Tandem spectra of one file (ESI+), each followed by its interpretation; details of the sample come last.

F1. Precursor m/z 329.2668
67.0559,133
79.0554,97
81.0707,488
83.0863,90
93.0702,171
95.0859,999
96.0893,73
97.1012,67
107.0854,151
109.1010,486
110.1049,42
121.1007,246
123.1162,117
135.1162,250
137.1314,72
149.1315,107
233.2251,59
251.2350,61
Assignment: Tentatively Avocadene 1-acetate, C=CCCCCCCCCCCCC(O)CC(O)COC(C)=O or a related isomer (C19H36O4, [M+H]+). Eluted at 7.7 min.
Assigned peaks: 67.0559 C5H7+ | 79.0554 C6H7+ | 81.0707 C6H9+ | 83.0863 C6H11+ | 93.0702 C7H9+ | 95.0859 C7H11+ | 97.1012 C7H13+ | 107.0854 C8H11+ | 109.1010 C8H13+ | 121.1007 C9H13+ | 123.1162 C9H15+ | 135.1162 C10H15+ | 137.1314 C10H17+ | 149.1315 C11H17+ | 233.2251 C17H29+ | 251.2350 C17H31O+
Possible structures for C19H36O4 [M+H]+ (probability): Avocadene 1-acetate, C=CCCCCCCCCCCCC(O)CC(O)COC(C)=O 67% | [(3R,5R)-1,3-dihydroxyheptadec-16-en-5-yl] acetate, C=CCCCCCCCCCCC(CC(O)CCO)OC(C)=O 7% | 3,5-dihydroxyheptadec-16-enyl acetate, C=CCCCCCCCCCCC(O)CC(O)CCOC(C)=O 5% | 1,5-dihydroxyheptadec-16-en-3-yl acetate, C=CCCCCCCCCCCC(O)CC(CCO)OC(C)=O 4% | not listed 17%

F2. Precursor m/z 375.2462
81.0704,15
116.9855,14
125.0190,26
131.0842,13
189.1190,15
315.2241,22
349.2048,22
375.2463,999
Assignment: Tentative composition C21H36NaO4+. This scan alone may not settle the call. Eluted at 8.1 min.

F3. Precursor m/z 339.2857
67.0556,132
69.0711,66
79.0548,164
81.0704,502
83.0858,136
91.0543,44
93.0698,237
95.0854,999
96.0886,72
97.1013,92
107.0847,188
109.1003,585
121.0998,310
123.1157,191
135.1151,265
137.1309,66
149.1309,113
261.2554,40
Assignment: Ion C21H39O3+, likely [M+H-H2O]+ of C21H40O4; structure open. Eluted at 8.4 min.
Assigned peaks: 67.0556 C5H7+ | 69.0711 C5H9+ | 79.0548 C6H7+ | 81.0704 C6H9+ | 83.0858 C6H11+ | 91.0543 C7H7+ | 93.0698 C7H9+ | 95.0854 C7H11+ | 97.1013 C7H13+ | 107.0847 C8H11+ | 109.1003 C8H13+ | 121.0998 C9H13+ | 123.1157 C9H15+ | 135.1151 C10H15+ | 137.1309 C10H17+ | 149.1309 C11H17+

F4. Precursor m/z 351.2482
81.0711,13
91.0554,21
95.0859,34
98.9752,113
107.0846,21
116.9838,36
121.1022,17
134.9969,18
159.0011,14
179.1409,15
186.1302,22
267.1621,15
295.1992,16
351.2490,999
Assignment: Composition C19H36NaO4+; not identified further. Another ion of the same compound would help confirm this. Eluted at 7.7 min.

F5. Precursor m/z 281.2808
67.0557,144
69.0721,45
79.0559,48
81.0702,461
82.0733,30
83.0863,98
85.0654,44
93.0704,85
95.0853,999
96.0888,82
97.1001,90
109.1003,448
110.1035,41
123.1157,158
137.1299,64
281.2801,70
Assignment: Ion C19H37O+, likely [M+H]+ of C19H36O; structure open. Eluted at 8.2 min.
Assigned peaks: 67.0557 C5H7+ | 79.0559 C6H7+ | 81.0702 C6H9+ | 83.0863 C6H11+ | 85.0654 C5H9O+ | 93.0704 C7H9+ | 95.0853 C7H11+ | 97.1001 C7H13+ | 109.1003 C8H13+ | 123.1157 C9H15+

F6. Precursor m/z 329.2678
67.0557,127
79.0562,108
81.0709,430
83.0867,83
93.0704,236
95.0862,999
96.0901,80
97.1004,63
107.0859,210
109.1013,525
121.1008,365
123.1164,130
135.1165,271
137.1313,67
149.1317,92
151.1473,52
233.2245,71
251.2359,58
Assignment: Tentatively 1,2-dihydroxyheptadec-16-en-4-yl acetate, C=CCCCCCCCCCCCC(CC(O)CO)OC(C)=O or a related isomer (C19H36O4, [M+H]+). Eluted at 7.5 min.
Assigned peaks: 67.0557 C5H7+ | 81.0709 C6H9+ | 83.0867 C6H11+ | 93.0704 C7H9+ | 95.0862 C7H11+ | 97.1004 C7H13+ | 107.0859 C8H11+ | 109.1013 C8H13+ | 121.1008 C9H13+ | 123.1164 C9H15+ | 135.1165 C10H15+ | 137.1313 C10H17+ | 149.1317 C11H17+ | 151.1473 C11H19+ | 233.2245 C17H29+ | 251.2359 C17H31O+
Possible structures for C19H36O4 [M+H]+ (probability): Avocadene 1-acetate, C=CCCCCCCCCCCCC(O)CC(O)COC(C)=O 30% | 1,5-dihydroxyheptadec-16-en-3-yl acetate, C=CCCCCCCCCCCC(O)CC(CCO)OC(C)=O 11% | 1,2-dihydroxyheptadec-16-en-4-yl acetate, C=CCCCCCCCCCCCC(CC(O)CO)OC(C)=O 7% | [(3R,5R)-1,3-dihydroxyheptadec-16-en-5-yl] acetate, C=CCCCCCCCCCCC(CC(O)CCO)OC(C)=O 7% | 3,5-dihydroxyheptadec-16-enyl acetate, C=CCCCCCCCCCCC(O)CC(O)CCOC(C)=O 4% | not listed 41%

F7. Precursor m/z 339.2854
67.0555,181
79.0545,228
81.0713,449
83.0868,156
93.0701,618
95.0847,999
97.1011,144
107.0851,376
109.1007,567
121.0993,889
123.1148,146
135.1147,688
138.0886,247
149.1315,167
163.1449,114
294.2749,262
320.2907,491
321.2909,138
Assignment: Ion C21H39O3+, likely [M+H-H2O]+ of C21H40O4; structure open. Eluted at 8.3 min.
Assigned peaks: 67.0555 C5H7+ | 79.0545 C6H7+ | 81.0713 C6H9+ | 83.0868 C6H11+ | 93.0701 C7H9+ | 95.0847 C7H11+ | 97.1011 C7H13+ | 107.0851 C8H11+ | 109.1007 C8H13+ | 149.1315 C11H17+

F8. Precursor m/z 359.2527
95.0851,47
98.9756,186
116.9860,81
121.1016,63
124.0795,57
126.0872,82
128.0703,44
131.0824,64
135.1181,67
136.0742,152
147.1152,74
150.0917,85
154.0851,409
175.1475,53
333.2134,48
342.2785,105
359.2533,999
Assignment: Composition C21H36NaO3+; not identified further. Another ion of the same compound would help confirm this. Eluted at 7.8 min.

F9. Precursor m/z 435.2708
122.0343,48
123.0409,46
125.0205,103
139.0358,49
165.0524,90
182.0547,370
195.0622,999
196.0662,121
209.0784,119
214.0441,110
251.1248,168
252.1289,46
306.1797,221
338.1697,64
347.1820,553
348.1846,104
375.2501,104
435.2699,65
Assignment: Tentative composition C23H40NaO6+. This scan alone may not settle the call. Eluted at 7.2 min.
Assigned peaks: 123.0409 C5H8NaO2+ | 125.0205 C4H6NaO3+ | 139.0358 C5H8NaO3+ | 165.0524 C7H10NaO3+ | 195.0622 C8H12NaO4+ | 209.0784 C9H14NaO4+ | 251.1248 C12H20NaO4+ | 347.1820 C18H28NaO5+ | 375.2501 C21H36NaO4+ | 435.2699 precursor

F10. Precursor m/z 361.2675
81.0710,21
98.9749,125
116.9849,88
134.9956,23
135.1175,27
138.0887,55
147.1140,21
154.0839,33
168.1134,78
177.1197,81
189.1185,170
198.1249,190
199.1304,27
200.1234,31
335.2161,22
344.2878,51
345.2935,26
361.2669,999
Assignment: Small ions: 135.1175 C10H15+, 81.0710 C6H9+. Eluted at 8.0 min.

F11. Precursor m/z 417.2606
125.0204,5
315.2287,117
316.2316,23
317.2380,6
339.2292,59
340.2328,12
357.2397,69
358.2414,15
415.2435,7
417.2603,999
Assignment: Ion C23H38NaO5+, likely [M+Na]+ of C23H38O5; structure open. This scan alone may not settle the call. Eluted at 7.3 min.
Assigned peaks: 125.0204 C4H6NaO3+ | 357.2397 C21H34NaO3+ | 417.2603 precursor

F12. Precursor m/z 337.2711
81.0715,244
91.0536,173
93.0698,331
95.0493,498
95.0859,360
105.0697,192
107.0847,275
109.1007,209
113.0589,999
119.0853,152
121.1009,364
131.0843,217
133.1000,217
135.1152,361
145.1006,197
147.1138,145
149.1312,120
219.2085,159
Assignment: Ion C19H38NaO3+, likely [M+Na]+ of C19H38O3; structure open. Another ion of the same compound would help confirm this. Eluted at 7.8 min.
Assigned peaks: 81.0715 C6H9+ | 91.0536 C7H7+ | 93.0698 C7H9+ | 95.0493 C6H7O+ | 95.0859 C7H11+ | 105.0697 C8H9+ | 109.1007 C8H13+ | 119.0853 C9H11+ | 121.1009 C9H13+

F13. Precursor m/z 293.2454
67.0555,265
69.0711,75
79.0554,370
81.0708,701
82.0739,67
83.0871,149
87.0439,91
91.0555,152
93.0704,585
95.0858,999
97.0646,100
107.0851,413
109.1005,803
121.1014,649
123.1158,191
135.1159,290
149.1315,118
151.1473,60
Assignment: A weak lead: FA 18:3 methyl ester, C19H32O2, [M+H]+. Eluted at 7.7 min.
Assigned peaks: 67.0555 C5H7+ | 69.0711 C5H9+ | 79.0554 C6H7+ | 81.0708 C6H9+ | 83.0871 C6H11+ | 87.0439 C4H7O2+ | 91.0555 C7H7+ | 93.0704 C7H9+ | 95.0858 C7H11+ | 97.0646 C6H9O+ | 107.0851 C8H11+ | 109.1005 C8H13+ | 121.1014 C9H13+ | 123.1158 C9H15+ | 135.1159 C10H15+ | 149.1315 C11H17+ | 151.1473 C11H19+

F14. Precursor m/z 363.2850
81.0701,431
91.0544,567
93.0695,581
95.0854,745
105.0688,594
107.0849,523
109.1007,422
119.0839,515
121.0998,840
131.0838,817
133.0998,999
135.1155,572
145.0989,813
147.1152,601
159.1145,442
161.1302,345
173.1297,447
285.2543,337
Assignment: Tentative composition C23H39O3+. Eluted at 8.3 min.
Assigned peaks: 81.0701 C6H9+ | 91.0544 C7H7+ | 93.0695 C7H9+ | 95.0854 C7H11+ | 105.0688 C8H9+ | 107.0849 C8H11+ | 109.1007 C8H13+ | 119.0839 C9H11+ | 121.0998 C9H13+ | 131.0838 C10H11+ | 133.0998 C10H13+ | 135.1155 C10H15+ | 147.1152 C11H15+

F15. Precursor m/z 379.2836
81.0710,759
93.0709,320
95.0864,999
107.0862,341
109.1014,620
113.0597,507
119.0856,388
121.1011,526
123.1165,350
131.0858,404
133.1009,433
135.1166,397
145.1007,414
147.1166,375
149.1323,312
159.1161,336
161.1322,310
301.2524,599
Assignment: Ion C23H39O4+, likely [M+H]+ of C23H38O4; structure open. Eluted at 7.2 min.
Assigned peaks: 81.0710 C6H9+ | 93.0709 C7H9+ | 95.0864 C7H11+ | 107.0862 C8H11+ | 109.1014 C8H13+ | 113.0597 C6H9O2+ | 119.0856 C9H11+ | 121.1011 C9H13+ | 123.1165 C9H15+ | 131.0858 C10H11+ | 133.1009 C10H13+ | 135.1166 C10H15+ | 145.1007 C11H13+ | 147.1166 C11H15+ | 149.1323 C11H17+ | 159.1161 C12H15+ | 161.1322 C12H17+ | 301.2524 C21H33O+
Possible structures for C23H38O4 [M+H]+ (probability): Persenone A, CCCCCC=CCC=CCCCCCC=CC(=O)CC(O)COC(C)=O 18% | not listed 82%

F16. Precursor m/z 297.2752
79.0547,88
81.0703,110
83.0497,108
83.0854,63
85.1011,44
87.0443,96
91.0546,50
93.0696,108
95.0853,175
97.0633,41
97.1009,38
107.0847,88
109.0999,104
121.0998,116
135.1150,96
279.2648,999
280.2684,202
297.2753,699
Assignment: Losses from the precursor: H2O to 279.2648. Small ions: 87.0443 C4H7O2+, 83.0854 C6H11+, 81.0703 C6H9+, 79.0547 C6H7+. Eluted at 8.3 min.

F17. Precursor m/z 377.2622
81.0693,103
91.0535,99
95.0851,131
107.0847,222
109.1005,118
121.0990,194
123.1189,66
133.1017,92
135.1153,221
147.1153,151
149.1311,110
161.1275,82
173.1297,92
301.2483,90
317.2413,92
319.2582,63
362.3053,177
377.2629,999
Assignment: Tentative composition C21H38NaO4+. Another ion of the same compound would help confirm this. Eluted at 7.9 min.
Assigned peaks: 81.0693 C6H9+ | 95.0851 C7H11+ | 133.1017 C10H13+ | 301.2483 C19H34NaO+ | 319.2582 C19H36NaO2+ | 377.2629 precursor

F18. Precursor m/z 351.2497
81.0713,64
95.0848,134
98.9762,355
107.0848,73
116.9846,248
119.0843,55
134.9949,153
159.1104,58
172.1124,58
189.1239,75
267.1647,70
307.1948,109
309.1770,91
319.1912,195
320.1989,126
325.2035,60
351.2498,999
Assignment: Tentative composition C21H35O4+. This scan alone may not settle the call. Eluted at 7.5 min.

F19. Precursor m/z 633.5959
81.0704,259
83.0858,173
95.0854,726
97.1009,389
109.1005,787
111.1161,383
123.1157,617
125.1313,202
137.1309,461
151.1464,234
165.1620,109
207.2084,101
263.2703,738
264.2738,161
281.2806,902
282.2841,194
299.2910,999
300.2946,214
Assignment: Small ions: 125.1313 C9H17+, 111.1161 C8H15+, 97.1009 C7H13+, 83.0858 C6H11+, 81.0704 C6H9+. Eluted at 8.2 min.

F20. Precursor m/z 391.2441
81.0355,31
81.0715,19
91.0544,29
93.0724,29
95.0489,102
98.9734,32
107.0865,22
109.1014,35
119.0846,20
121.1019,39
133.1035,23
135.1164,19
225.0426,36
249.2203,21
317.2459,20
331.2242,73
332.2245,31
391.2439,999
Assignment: Ion C21H36NaO5+, likely [M+Na]+ of C21H36O5; structure open. This scan alone may not settle the call. Eluted at 7.5 min.
Assigned peaks: 81.0715 C6H9+ | 91.0544 C7H7+ | 95.0489 C6H7O+ | 107.0865 C8H11+ | 109.1014 C8H13+ | 121.1019 C9H13+ | 135.1164 C10H15+ | 317.2459 C19H34NaO2+ | 331.2242 C19H32NaO3+ | 391.2439 precursor

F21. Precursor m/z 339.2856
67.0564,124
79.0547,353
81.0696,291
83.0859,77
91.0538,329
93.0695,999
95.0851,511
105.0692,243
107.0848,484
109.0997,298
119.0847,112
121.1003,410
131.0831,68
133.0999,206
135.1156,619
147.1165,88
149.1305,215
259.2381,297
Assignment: Composition C21H39O3+; not identified further. Eluted at 8.1 min.
Assigned peaks: 79.0547 C6H7+ | 81.0696 C6H9+ | 83.0859 C6H11+ | 91.0538 C7H7+ | 93.0695 C7H9+ | 95.0851 C7H11+ | 105.0692 C8H9+ | 107.0848 C8H11+ | 109.0997 C8H13+ | 119.0847 C9H11+ | 121.1003 C9H13+ | 133.0999 C10H13+ | 135.1156 C10H15+ | 147.1165 C11H15+

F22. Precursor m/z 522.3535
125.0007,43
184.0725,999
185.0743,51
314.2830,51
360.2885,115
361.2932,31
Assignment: Composition C26H53NO7P+; not identified further. This scan alone may not settle the call. Eluted at 7.1 min.
Assigned peaks: 125.0007 C2H6O4P+ | 184.0725 C5H15NO4P+ | 360.2885 C23H38NO2+

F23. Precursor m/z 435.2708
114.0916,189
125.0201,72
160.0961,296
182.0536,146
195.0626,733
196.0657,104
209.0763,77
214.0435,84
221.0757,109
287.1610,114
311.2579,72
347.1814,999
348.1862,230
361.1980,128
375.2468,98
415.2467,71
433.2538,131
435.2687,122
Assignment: Ion C23H40NaO6+, likely [M+Na]+ of C23H40O6; structure open. Eluted at 7.2 min.
Assigned peaks: 125.0201 C4H6NaO3+ | 195.0626 C8H12NaO4+ | 209.0763 C9H14NaO4+ | 287.1610 C16H24NaO3+ | 347.1814 C18H28NaO5+ | 361.1980 C19H30NaO5+ | 375.2468 C21H36NaO4+ | 435.2687 precursor

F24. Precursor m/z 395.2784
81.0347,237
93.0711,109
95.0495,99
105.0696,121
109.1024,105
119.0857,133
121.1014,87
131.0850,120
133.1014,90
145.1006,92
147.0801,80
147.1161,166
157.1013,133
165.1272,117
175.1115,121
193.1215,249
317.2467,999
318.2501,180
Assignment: Tentative composition C23H39O5+. This scan alone may not settle the call. Eluted at 7.4 min.
Assigned peaks: 81.0347 C5H5O+ | 93.0711 C7H9+ | 95.0495 C6H7O+ | 105.0696 C8H9+ | 109.1024 C8H13+ | 119.0857 C9H11+ | 121.1014 C9H13+ | 131.0850 C10H11+ | 133.1014 C10H13+ | 145.1006 C11H13+ | 147.0801 C10H11O+ | 147.1161 C11H15+ | 157.1013 C12H13+ | 165.1272 C11H17O+ | 175.1115 C12H15O+ | 193.1215 C12H17O2+ | 317.2467 C21H33O2+

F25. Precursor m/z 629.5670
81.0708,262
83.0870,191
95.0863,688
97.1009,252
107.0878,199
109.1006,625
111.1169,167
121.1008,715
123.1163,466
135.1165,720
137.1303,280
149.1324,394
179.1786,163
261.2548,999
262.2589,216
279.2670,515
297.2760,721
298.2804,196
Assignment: Small ions: 111.1169 C8H15+, 97.1009 C7H13+, 95.0863 C7H11+, 83.0870 C6H11+, 81.0708 C6H9+. Eluted at 7.8 min.

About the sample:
Source given for the study: food metagenome
Mass spectrometer: maXis
Extract: ethanol-water
Method: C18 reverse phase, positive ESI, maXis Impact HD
Material: food
Data set: GFOP - Food - Plate1-26;28
